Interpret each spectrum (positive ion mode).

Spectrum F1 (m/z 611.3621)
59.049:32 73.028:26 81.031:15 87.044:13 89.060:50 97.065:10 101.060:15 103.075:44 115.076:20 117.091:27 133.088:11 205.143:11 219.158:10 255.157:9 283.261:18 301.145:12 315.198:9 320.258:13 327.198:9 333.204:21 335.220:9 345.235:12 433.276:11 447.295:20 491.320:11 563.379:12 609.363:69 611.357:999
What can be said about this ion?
The ion is C31H56KO9+. This ion alone may not settle the call. tR 42.2 min.

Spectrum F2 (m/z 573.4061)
59.049:97[C3H7O+] 67.054:62[C5H7+] 71.085:393[C5H11+] 73.029:92[C3H5O2+] 81.070:50[C6H9+] 85.101:213[C6H13+] 87.044:150[C4H7O2+] 89.060:999 93.069:50[C7H9+] 103.075:103[C5H11O2+] 121.065:234[C8H9O+] 133.086:278 147.081:51[C10H11O+] 165.091:46[C10H13O2+] 191.142:52 205.143:46[C10H21O4+] 207.136:64 221.137:64 247.206:893[C17H27O+] 248.208:101 252.952:54 283.268:45 291.233:414[C19H31O2+] 292.236:123 297.237:103 301.145:92 320.258:44 405.225:218
What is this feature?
Tentatively CCCCCCCCCc1ccc(OCCOCCOCCOCCOCCOCCOCCOCCO)cc1 or a related isomer (C31H56O9, [M+H]+). Estimated probability 0.52. tR 42.2 min.
Chance of each structure for C31H56O9 [M+H]+: CCCCCCCCCc1ccc(OCCOCCOCCOCCOCCOCCOCCOCCO)cc1, p=0.36 | CCCCCCC(C)(C)c1ccc(OCCOCCOCCOCCOCCOCCOCCOCCO)cc1, p=0.04 | CCCCC(CCCC)c1ccc(OCCOCCOCCOCCOCCOCCOCCOCCO)cc1, p=0.03 | other, p=0.57

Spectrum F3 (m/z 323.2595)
69.070:535[C5H9+] 71.085:534[C5H11+] 81.070:326[C6H9+] 83.085:853[C6H11+] 85.101:255[C6H13+] 93.070:259[C7H9+] 95.086:548[C7H11+] 97.065:373[C6H9O+] 97.101:539[C7H13+] 107.086:433[C8H11+] 109.101:432[C8H13+] 111.080:208[C7H11O+] 111.117:200[C8H15+] 121.101:452[C9H13+] 125.096:229[C8H13O+ (loss of C10H23NaO2)] 135.117:241[C10H15+ (loss of C8H21NaO3)] 137.132:171[C10H17+ (loss of C8H19NaO3)] 149.132:192[C11H17+ (loss of C7H19NaO3)] 153.128:212[C10H17O+ (loss of C8H19NaO2)] 163.148:299[C12H19+ (loss of C6H17NaO3)] 186.224:269 191.180:286 195.174:228[C13H23O+ (loss of C5H13NaO2)] 205.196:226[C15H25+ (loss of C3H11NaO3)] 247.242:999[C18H31+ (loss of H5NaO3)] 248.247:202 265.253:347[C18H33O+ (loss of H3NaO2)] 284.299:238
What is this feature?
Best ion formula, uncertain: C18H36NaO3+. Estimated probability 0.75. tR 42.3 min.
Chance of each structure for C18H36O3 [M+Na]+: 18-hydroxyoctadecanoic acid, O=C(O)CCCCCCCCCCCCCCCCCO, p=0.24 | 10(S)-Hydroxyoctadecanoic acid, CCCCCCCCC(O)CCCCCCCCC(=O)O, p=0.11 | 9-hydroxy-octadecanoate, CCCCCCCCCC(O)CCCCCCCC(=O)O, p=0.04 | 11-Hydroxystearic acid, CCCCCCCC(O)CCCCCCCCCC(=O)O, p=0.04 | other, p=0.57

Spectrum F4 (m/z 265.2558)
67.054:356[C5H7+ (loss of C13H26O)] 69.070:548[C5H9+ (loss of C13H24O)] 71.086:241[C5H11+ (loss of C13H22O)] 79.054:211[C6H7+ (loss of C12H26O)] 81.070:593[C6H9+ (loss of C12H24O)] 83.086:370[C6H11+ (loss of C12H22O)] 91.055:90[C7H7+ (loss of C11H26O)] 93.069:232[C7H9+ (loss of C11H24O)] 95.085:602[C7H11+ (loss of C11H22O)] 97.066:142[C6H9O+ (loss of C12H24)] 97.101:309[C7H13+ (loss of C11H20O)] 98.985:270 99.080:92[C6H11O+ (loss of C12H22)] 107.086:99[C8H11+ (loss of C10H22O)] 109.101:358[C8H13+ (loss of C10H20O)] 111.118:121[C8H15+ (loss of C10H18O)] 121.100:128 135.119:112 139.113:112 176.144:202 177.164:89[C13H21+ (loss of C5H12O)] 183.035:496 184.036:107 185.050:158 247.244:309 259.101:122 263.098:999 265.252:184[precursor]
What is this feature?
The ion is C18H33O+. Class: Fatty Acyls. Estimated probability 0.97. tR 42.3 min.

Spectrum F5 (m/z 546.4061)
71.085:360[C5H11+] 85.101:275[C6H13+] 87.043:84[C4H7O2+] 89.060:976 90.063:77 121.065:208[C8H9O+] 133.086:322 134.091:45 165.092:184[C10H13O2+] 177.114:105 191.106:70[C12H15O2+] 209.117:225[C12H17O3+] 210.120:47 247.206:999[C17H27O+] 248.210:167 273.223:47 289.253:41[C20H33O+] 291.232:811[C19H31O2+] 292.235:159 293.238:49 315.181:60[C16H27O6+] 345.238:131 346.240:44 403.233:58[C20H35O8+ (loss of C9H21N)] 543.292:65 544.294:65
Best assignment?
Tentatively CCCCCCCCCc1ccc(OCCOCCOCCOCCOCCOCCOCCO)cc1 or a related isomer (C29H52O8, [M+NH4]+). Class: Benzene and substituted derivatives. Estimated probability 0.52. tR 42.4 min.
Chance of each structure for C29H52O8 [M+NH4]+: CCCCCCCCCc1ccc(OCCOCCOCCOCCOCCOCCOCCO)cc1, p=0.21 | CCCCCCC(C)(C)c1ccc(OCCOCCOCCOCCOCCOCCOCCO)cc1, p=0.18 | other, p=0.61

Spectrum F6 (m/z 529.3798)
71.085:267[C5H11+] 72.089:47 85.101:152[C6H13+] 87.044:99[C4H7O2+] 89.060:751 119.049:61[C8H7O+] 121.065:350[C8H9O+] 133.086:326 147.081:44[C10H11O+] 165.091:88[C10H13O2+] 175.113:41 209.118:58[C12H17O3+] 227.119:88 233.079:40 247.206:999[C17H27O+] 248.128:49 248.211:68 291.233:350[C19H31O2+] 292.235:108 320.256:57 473.313:48[C25H45O8+ (loss of C4H8)] 527.323:72 527.360:46
Annotation?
Best ion formula, uncertain: C29H53O8+. Estimated probability 0.58. tR 42.4 min.
Chance of each structure for C29H52O8 [M+H]+: CCCCCCCCCc1ccc(OCCOCCOCCOCCOCCOCCOCCO)cc1, p=0.38 | CC(C)CCCCCCc1ccc(OCCOCCOCCOCCOCCOCCOCCO)cc1, p=0.03 | other, p=0.59

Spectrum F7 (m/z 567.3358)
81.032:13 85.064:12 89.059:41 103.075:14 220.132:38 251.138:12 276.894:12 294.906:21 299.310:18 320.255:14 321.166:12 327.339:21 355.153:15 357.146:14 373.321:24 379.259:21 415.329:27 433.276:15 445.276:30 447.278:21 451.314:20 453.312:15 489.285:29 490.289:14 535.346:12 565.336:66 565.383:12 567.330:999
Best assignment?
Neutral losses: C6H6 to 489.285. Small ions: 103.075 C5H11O2+, 89.059 C4H9O2+. Possible markers: 89.059 (polyethylene glycol unit). No formula scored well. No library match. tR 42.5 min.

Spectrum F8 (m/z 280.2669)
67.054:361[C5H7+] 69.069:599[C5H9+] 71.086:221[C5H11+] 80.948:182 81.069:837[C6H9+ (loss of C12H25NO)] 83.085:708[C6H11+ (loss of C12H23NO)] 91.056:116 93.070:257[C7H9+ (loss of C11H25NO)] 95.085:558[C7H11+ (loss of C11H23NO)] 97.101:153[C7H13+ (loss of C11H21NO)] 99.081:113[C6H11O+ (loss of C12H23N)] 105.070:202[C8H9+ (loss of C10H25NO)] 107.072:100[C7H9N+•] 107.087:385 109.102:305[C8H13+ (loss of C10H21NO)] 114.092:120[C6H12NO+ (loss of C12H22)] 119.087:113[C9H11+ (loss of C9H23NO)] 125.099:100 133.102:264[C10H13+ (loss of C8H21NO)] 134.104:136 147.115:107 149.023:999 149.133:198[C11H17+ (loss of C7H17NO)] 201.048:684 219.057:294 245.225:299 278.182:138 278.246:116
Identity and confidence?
The ion is C18H34NO+. Estimated probability 0.92. tR 42.5 min.

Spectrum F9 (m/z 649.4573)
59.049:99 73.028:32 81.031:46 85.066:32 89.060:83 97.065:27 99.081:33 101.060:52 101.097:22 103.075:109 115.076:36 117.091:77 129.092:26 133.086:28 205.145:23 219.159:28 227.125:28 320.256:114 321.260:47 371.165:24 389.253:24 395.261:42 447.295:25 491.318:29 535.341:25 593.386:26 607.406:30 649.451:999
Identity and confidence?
Neutral losses: C3H6 to 607.406. Small ions: 129.092 C7H13O2+, 117.091 C6H13O2+, 115.076 C6H11O2+, 101.097 C6H13O+, 101.060 C5H9O2+, 99.081 C6H11O+, 97.065 C6H9O+, 89.060 C4H9O2+, 73.028 C3H5O2+, 59.049 C3H7O+. Possible markers: 89.060 (polyethylene glycol unit). No formula scored well. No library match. tR 42.5 min.

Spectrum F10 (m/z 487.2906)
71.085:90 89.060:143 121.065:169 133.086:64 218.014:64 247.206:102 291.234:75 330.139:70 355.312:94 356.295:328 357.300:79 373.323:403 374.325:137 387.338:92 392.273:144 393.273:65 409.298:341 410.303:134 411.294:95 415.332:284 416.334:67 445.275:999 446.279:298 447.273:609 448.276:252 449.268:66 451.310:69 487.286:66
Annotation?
Neutral losses: C2H2O to 445.275. Small ions: 133.086 C6H13O3+, 121.065 C8H9O+, 89.060 C4H9O2+, 71.085 C5H11+. No formula scored well. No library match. tR 42.6 min.

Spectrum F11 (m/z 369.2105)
71.085:60[C5H11+] 80.948:64 81.070:68[C6H9+] 83.050:74[C5H7O+] 95.084:98 107.086:64[C8H11+] 107.967:56 119.086:999[C9H11+] 120.089:132 135.082:58 183.035:81 184.890:68 199.092:77 231.049:82 239.096:72 255.152:57 275.092:70 283.263:87 290.117:69 312.218:98 324.324:221 339.202:55 343.030:55 355.022:76 367.198:55 367.209:59 367.245:64 369.214:70
What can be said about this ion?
Best ion formula, uncertain: C23H29O4+. Estimated probability 0.58. tR 42.7 min.

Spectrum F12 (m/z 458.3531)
71.085:554[C5H11+] 72.080:82 84.081:103 85.101:466[C6H13+] 89.060:999 95.086:84[C7H11+] 121.065:546[C8H9O+] 123.116:170 133.086:317 147.080:75[C10H11O+] 165.091:485[C10H13O2+] 194.191:71[C13H24N+] 203.070:71[C12H11O3+] 209.118:383[C12H17O3+] 210.121:148 247.206:865[C17H27O+] 248.210:182 271.246:73 291.233:401 292.237:176 315.181:294[C16H27O6+ (loss of C9H21N)] 337.160:225 339.326:96[C22H43O2+ (loss of C3H5NO4)] 341.205:72 357.149:151 377.196:188 399.179:93 412.201:89
What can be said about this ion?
Tentatively CCCCCCCCCc1ccc(OCCOCCOCCOCCOCCO)cc1 or a related isomer (C25H44O6, [M+NH4]+). Estimated probability 0.51. tR 42.7 min.
Chance of each structure for C25H44O6 [M+NH4]+: CCCCCCCCCc1ccc(OCCOCCOCCOCCOCCO)cc1, p=0.16 | CCCCCCC(C)(C)c1ccc(OCCOCCOCCOCCOCCO)cc1, p=0.13 | other, p=0.71

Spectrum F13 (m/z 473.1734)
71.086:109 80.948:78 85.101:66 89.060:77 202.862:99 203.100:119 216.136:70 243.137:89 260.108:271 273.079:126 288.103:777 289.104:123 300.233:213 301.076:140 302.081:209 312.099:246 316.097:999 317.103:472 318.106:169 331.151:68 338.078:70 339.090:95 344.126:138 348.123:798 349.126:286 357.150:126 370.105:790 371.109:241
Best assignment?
Neutral losses: C5H7NO3 to 344.126. Small ions: 89.060 C4H9O2+, 85.101 C6H13+, 71.086 C5H11+. No formula scored well. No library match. tR 42.7 min.

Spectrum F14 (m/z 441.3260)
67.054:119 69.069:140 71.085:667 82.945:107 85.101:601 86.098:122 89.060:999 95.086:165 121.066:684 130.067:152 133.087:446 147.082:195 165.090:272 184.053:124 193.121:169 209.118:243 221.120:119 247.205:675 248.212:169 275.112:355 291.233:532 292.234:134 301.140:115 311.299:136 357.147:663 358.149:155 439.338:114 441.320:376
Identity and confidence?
Small ions: 89.060 C4H9O2+, 85.101 C6H13+, 71.085 C5H11+, 69.069 C5H9+, 67.054 C5H7+. Possible markers: 89.060 (polyethylene glycol unit). No formula scored well. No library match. tR 42.8 min.

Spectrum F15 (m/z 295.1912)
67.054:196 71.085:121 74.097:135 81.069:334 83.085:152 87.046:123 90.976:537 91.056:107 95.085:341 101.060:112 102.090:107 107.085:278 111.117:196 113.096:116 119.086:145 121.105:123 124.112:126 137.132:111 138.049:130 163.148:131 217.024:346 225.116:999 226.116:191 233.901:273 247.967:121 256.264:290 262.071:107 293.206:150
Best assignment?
Small ions: 137.132 C10H17+, 119.086 C9H11+, 113.096 C7H13O+, 111.117 C8H15+, 107.085 C8H11+, 101.060 C5H9O2+, 95.085 C7H11+, 83.085 C6H11+, 74.097 C4H12N+, 71.085 C5H11+, 67.054 C5H7+. No formula scored well. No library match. tR 42.8 min.

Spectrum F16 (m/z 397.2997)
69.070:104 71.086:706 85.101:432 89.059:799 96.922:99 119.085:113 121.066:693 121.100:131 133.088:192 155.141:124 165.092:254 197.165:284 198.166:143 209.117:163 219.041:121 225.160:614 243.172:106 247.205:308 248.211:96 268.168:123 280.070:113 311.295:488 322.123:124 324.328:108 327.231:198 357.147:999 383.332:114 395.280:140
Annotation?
Neutral losses: C3H2O3 to 311.295. Small ions: 121.066 C8H9O+, 119.085 C9H11+, 89.059 C4H9O2+, 85.101 C6H13+, 71.086 C5H11+, 69.070 C5H9+. Possible markers: 89.059 (polyethylene glycol unit). No formula scored well. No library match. tR 42.9 min.

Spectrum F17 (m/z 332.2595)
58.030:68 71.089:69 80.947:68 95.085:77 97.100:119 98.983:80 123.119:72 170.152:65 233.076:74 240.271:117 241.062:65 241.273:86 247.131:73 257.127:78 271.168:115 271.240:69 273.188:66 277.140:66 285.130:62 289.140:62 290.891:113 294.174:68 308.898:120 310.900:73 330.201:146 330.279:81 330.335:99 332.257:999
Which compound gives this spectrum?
The ion is C19H35NNaO2+. This ion alone may not settle the call. tR 42.9 min.

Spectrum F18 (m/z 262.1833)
79.054:123[C6H7+ (loss of C10H17NO2)] 106.065:228[C7H8N+ (loss of C9H16O2)] 107.069:48 120.081:45[C8H10N+ (loss of C8H14O2)] 134.060:870[C8H8NO+ (loss of C8H16O)] 135.064:59 183.037:130 185.051:155 188.108:57[C12H14NO+ (loss of C4H10O)] 190.122:112[C12H16NO+ (loss of C4H8O)] 201.115:82 202.123:110[C13H16NO+ (loss of C3H8O)] 203.129:42 204.175:128[C14H22N+ (loss of C2H2O2)] 230.154:80[C15H20NO+ (loss of CH4O)] 232.170:999[C15H22NO+ (loss of CH2O)] 233.174:205 234.175:48 262.181:84[precursor]
Best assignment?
Best ion formula, uncertain: C16H24NO2+. Estimated probability 0.51. tR 43.0 min.

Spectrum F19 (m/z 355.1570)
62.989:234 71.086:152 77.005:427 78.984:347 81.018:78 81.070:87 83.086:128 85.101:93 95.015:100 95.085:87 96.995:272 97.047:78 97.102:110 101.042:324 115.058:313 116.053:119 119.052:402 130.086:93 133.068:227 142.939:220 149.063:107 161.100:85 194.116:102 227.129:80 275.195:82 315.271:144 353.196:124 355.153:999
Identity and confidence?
Small ions: 130.086 C6H12NO2+, 85.101 C6H13+, 83.086 C6H11+, 81.070 C6H9+, 71.086 C5H11+. No formula scored well. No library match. tR 43.0 min.

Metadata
Mass spectrometer: maXis
Preparation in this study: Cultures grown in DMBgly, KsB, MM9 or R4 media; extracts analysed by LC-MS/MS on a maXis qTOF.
Medium: MM9
Run type: medium control
Project: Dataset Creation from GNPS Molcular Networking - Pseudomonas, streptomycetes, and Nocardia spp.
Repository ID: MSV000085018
